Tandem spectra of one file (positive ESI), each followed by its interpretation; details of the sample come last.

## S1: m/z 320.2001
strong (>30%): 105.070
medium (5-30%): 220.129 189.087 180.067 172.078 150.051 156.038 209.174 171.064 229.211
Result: Composition C22H26NO+; not identified further. This scan alone may not settle the call. Much of the strong signal is not assigned to this ion. Observed at 6.6 min.

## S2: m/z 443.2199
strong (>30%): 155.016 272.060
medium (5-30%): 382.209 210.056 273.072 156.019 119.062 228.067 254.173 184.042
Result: Best ion formula, uncertain: C21H35N2O6S+. Observed at 6.6 min.
Chance of each structure for C21H34N2O6S [M+H]+: Cc1ccc(S(=O)(=O)NC(CC(C)C)C(=O)N2CCOCCOCCOCC2)cc1 (20%) | COc1ccc(S(=O)N(CCCNC(=O)OC2COCC2CCO)CC(C)C)cc1 (4%) | something else (76%)
Peak formulas, by exact mass: 119.062: C7H7N2+ | 155.016: C7H7O2S+ | 184.042: C8H10NO2S+ | 210.056: C13H8NO2+ | 228.067: C13H10NO3+ | 272.060: C11H14NO5S+ | 382.209: C19H30N2O6+•

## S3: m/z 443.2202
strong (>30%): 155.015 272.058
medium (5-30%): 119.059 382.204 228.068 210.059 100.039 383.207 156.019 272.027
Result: Best ion formula, uncertain: C21H35N2O6S+. Observed at 6.6 min.
Chance of each structure for C21H34N2O6S [M+H]+: Cc1ccc(S(=O)(=O)NC(CC(C)C)C(=O)N2CCOCCOCCOCC2)cc1 (19%) | something else (81%)
Peak formulas, by exact mass: 100.039: C4H6NO2+ | 155.015: C7H7O2S+ | 210.059: C10H12NO2S+ | 228.068: C10H14NO3S+ | 272.058: C11H14NO5S+ | 382.204: C20H32NO4S+ (CH3NO2 lost)

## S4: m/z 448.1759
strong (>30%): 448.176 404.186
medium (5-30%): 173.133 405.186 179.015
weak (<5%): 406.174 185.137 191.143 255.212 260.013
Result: Precursor loses CO2 to 404.186. Small ions: 173.133 C13H17+. Observed at 6.6 min.

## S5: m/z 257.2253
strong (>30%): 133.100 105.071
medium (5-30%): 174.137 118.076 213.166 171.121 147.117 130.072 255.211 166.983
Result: Best ion formula, uncertain: C19H29+. Observed at 6.9 min.

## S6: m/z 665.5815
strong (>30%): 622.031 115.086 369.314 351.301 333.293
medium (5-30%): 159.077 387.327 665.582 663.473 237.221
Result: Best ion formula, uncertain: C40H77N2O5+. Observed at 7.0 min.
Chance of each structure for C40H76N2O5 [M+H]+: CCCCCCCCCCCCCC(CC(=O)NC(CCCN)C(=O)O)OC(=O)CCCCCCCCCC1CC1CCCCCC (18%) | CCCCCCCCCC=CCCCCCCCC(=O)OC(CCCCCCCC)CCCCCCC(=O)NC(CCCN)C(=O)O (7%) | something else (75%)
Peak formulas, by exact mass: 115.086: C5H11N2O+ | 159.077: C6H11N2O3+ | 237.221: C16H29O+ | 351.301: C21H39N2O2+ | 369.314: C21H41N2O3+ | 665.582: precursor

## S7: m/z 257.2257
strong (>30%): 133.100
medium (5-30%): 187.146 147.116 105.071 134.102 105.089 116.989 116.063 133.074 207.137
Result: Best ion formula, uncertain: C19H29+. Observed at 7.0 min.

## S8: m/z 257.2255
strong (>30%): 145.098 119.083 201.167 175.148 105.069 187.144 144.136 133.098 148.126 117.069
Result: Best ion formula, uncertain: C19H29+. May be an in-source fragment. Much of the strong signal is not assigned to this ion. Observed at 7.1 min.

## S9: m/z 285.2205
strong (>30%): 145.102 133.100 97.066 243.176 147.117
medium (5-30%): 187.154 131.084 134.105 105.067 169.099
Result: Composition C20H29O+; not identified further. Observed at 7.1 min.

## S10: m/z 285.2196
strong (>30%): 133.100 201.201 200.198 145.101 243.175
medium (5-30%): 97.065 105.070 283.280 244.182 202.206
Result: Composition C20H29O+; not identified further. This scan alone may not settle the call. Observed at 7.1 min.

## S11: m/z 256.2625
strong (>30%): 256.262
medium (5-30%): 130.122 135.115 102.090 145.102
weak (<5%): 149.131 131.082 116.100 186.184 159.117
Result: C16H34NO+; most likely C16H33NO as [M+H]+. No structure assigned. Observed at 7.2 min.

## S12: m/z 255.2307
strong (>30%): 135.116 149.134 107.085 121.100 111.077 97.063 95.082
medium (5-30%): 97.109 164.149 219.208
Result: C16H31O2+; most likely C16H30O2 as [M+H]+. No structure assigned. Much of the strong signal is not assigned to this ion. Observed at 7.3 min.

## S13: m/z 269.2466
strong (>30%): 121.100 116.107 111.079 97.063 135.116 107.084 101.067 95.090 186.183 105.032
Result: C17H33O2+; most likely C17H32O2 as [M+H]+. No structure assigned. Much of the strong signal is not assigned to this ion. Observed at 7.5 min.

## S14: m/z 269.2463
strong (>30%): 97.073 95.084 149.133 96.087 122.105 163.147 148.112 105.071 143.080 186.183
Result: Composition C17H33O2+; not identified further. This scan alone may not settle the call. Much of the strong signal is not assigned to this ion. Observed at 7.5 min.

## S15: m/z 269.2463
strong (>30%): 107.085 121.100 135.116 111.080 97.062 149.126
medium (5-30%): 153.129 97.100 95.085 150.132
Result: Tentatively the lipid FA 16:1 methyl ester (C17H32O2, [M+H]+). Observed at 7.6 min.

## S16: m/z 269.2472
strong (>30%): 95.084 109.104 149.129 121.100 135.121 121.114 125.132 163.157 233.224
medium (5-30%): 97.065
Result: C17H33O2+; most likely C17H32O2 as [M+H]+. No structure assigned. Much of the strong signal is not assigned to this ion. Observed at 7.6 min.

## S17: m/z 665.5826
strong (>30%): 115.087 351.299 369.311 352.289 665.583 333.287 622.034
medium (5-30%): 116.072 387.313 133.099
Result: Best ion formula, uncertain: C40H77N2O5+. Class: Carboxylic acids and derivatives. Observed at 7.7 min.
Chance of each structure for C40H76N2O5 [M+H]+: CCCCCCCCCCCCCC(CC(=O)NC(CCCN)C(=O)O)OC(=O)CCCCCCCCCC1CC1CCCCCC (19%) | CCCCCCCCCC=CCCCCCCCC(=O)OC(CCCCCCCC)CCCCCCC(=O)NC(CCCN)C(=O)O (11%) | something else (70%)
Peak formulas, by exact mass: 115.087: C5H11N2O+ | 116.072: C5H10NO2+ | 351.299: C21H39N2O2+ | 352.289: C24H36N2+• | 369.311: C21H41N2O3+ | 387.313: C22H43O5+ | 665.583: precursor

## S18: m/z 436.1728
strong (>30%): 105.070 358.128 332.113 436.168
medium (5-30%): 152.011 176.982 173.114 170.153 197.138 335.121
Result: Precursor loses C6H6 to 358.128. Small ions: 105.070 C8H9+. Observed at 7.8 min.

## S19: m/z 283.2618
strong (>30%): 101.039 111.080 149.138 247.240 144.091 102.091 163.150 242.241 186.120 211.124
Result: C18H35O2+; most likely C18H34O2 as [M+H]+. No structure assigned. Much of the strong signal is not assigned to this ion. Observed at 7.8 min.

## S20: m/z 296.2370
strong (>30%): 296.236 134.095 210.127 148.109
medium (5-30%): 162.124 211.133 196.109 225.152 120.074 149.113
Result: Composition C21H30N+; not identified further. This scan alone may not settle the call. Observed at 8.0 min.

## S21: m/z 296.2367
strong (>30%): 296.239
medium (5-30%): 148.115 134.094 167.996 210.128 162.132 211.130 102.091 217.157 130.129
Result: Best ion formula, uncertain: C21H30N+. Observed at 8.0 min.

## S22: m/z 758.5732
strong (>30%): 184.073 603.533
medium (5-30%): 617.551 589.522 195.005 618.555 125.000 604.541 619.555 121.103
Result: Best ion formula, uncertain: C42H81NO8P+. Class: Glycerophospholipids. Observed at 8.0 min.
Peak formulas, by exact mass: 125.000: C2H6O4P+ | 184.073: C5H15NO4P+ | 195.005: C5H8O6P+ | 603.533: C39H71O4+ | 604.541: C35H75NO4P+ | 617.551: C40H73O4+ | 618.555: C36H77NO4P+

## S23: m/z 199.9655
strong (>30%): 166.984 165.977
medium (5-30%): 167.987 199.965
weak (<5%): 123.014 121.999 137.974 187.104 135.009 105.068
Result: Best ion formula, uncertain: C7H6NS3+. This scan alone may not settle the call. Observed at 8.1 min.

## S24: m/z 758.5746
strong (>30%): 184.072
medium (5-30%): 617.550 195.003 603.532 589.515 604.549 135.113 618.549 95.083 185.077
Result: Composition C42H81NO8P+; not identified further. Class: Glycerophospholipids. This scan alone may not settle the call. Observed at 8.1 min.
Peak formulas, by exact mass: 184.072: C5H15NO4P+ | 603.532: C39H71O4+ | 617.550: C40H73O4+ | 618.549: C39H72NO4+

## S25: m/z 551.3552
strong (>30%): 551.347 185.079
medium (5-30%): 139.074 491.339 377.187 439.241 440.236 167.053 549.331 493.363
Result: No confident match or formula. Observed at 8.2 min.

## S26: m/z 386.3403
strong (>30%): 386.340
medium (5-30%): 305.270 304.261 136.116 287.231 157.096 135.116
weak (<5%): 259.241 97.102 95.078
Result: Best ion formula, uncertain: C26H44NO+. This scan alone may not settle the call. Observed at 8.2 min.

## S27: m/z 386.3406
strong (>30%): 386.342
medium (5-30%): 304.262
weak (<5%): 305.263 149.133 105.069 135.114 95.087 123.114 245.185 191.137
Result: Best ion formula, uncertain: C26H44NO+. Observed at 8.2 min.
Chance of each structure for C26H43NO [M+H]+: C=C1CCC2C(CC)(CCC3C(C)(C(=O)NC4CCCCC4)CCCC23C)C1 (20%) | C=CC1(C)CCC2C(CCC3C(C)(C(=O)NC4CCCCC4)CCCC23C)C1 (12%) | CC1CCC2C(CCC3C2CCC2(C)C(C(=O)NC4CCCCC4)CCC32)C1 (7%) | CC(C1CCCCN1)C1CCC2C3CC=C4CC(O)CCC4(C)C3CCC12C (3%) | something else (58%)
Peak formulas, by exact mass: 105.069: C8H9+ | 149.133: C11H17+ | 304.262: C20H34NO+ (C6H10 lost) | 386.342: precursor

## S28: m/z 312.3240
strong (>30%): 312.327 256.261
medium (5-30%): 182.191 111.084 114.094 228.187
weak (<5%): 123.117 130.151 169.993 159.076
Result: Best ion formula, uncertain: C20H42NO+. Observed at 8.3 min.

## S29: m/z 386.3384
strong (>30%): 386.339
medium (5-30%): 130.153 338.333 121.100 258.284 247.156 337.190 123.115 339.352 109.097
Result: Best ion formula, uncertain: C26H44NO+. This scan alone may not settle the call. Observed at 8.4 min.

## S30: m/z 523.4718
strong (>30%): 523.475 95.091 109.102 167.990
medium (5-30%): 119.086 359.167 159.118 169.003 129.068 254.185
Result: Composition C33H63O4+; not identified further. Another ion of the same compound would help confirm this. Much of the strong signal is not assigned to this ion. Observed at 8.9 min.

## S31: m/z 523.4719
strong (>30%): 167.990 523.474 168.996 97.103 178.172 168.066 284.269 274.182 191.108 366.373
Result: Composition C33H63O4+; not identified further. Another ion of the same compound would help confirm this. Much of the strong signal is not assigned to this ion. Observed at 8.9 min.

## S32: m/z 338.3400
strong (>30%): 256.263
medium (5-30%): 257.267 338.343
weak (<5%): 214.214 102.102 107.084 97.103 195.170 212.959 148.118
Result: Composition C22H44NO+; not identified further. This scan alone may not settle the call. Observed at 9.0 min.
Peak formulas, by exact mass: 256.263: C16H34NO+ (C6H10 lost) | 338.343: precursor

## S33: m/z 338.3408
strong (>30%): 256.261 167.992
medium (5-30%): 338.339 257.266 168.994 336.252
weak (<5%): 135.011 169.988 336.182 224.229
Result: Composition C22H44NO+; not identified further. Observed at 9.0 min.

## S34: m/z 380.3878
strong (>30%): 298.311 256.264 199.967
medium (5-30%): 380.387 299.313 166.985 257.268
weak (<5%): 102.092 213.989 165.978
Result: C25H50NO+; most likely C25H49NO as [M+H]+. No structure assigned. Observed at 9.1 min.
Chance of each structure for C25H49NO [M+H]+: CCCCCCCCCCCCCCCC(=O)N(C(C)C)C1CCCCC1 (in silico) (16%) | something else (84%)
Peak formulas, by exact mass: 102.092: C5H12NO+ | 256.264: C16H34NO+ | 298.311: C19H40NO+ (C6H10 lost) | 380.387: precursor

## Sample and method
Source: Trachymyrmex septentrionalis fungus garden (with Leucoagaricus fungus)
Instrument: maXis
Sample metadata: extract: dichloromethane-methanol 2:1; health: healthy; method: UPLC C18 reversed phase, maXis Q-TOF, ESI positive; material: fungus garden; latitude and longitude as deposited: 33.01 N, 81.90 W; setting: Georgia (colony collection site)
Data set: Fungus-growing T. septentrionalis Gardens Extracts LC-MS/MS
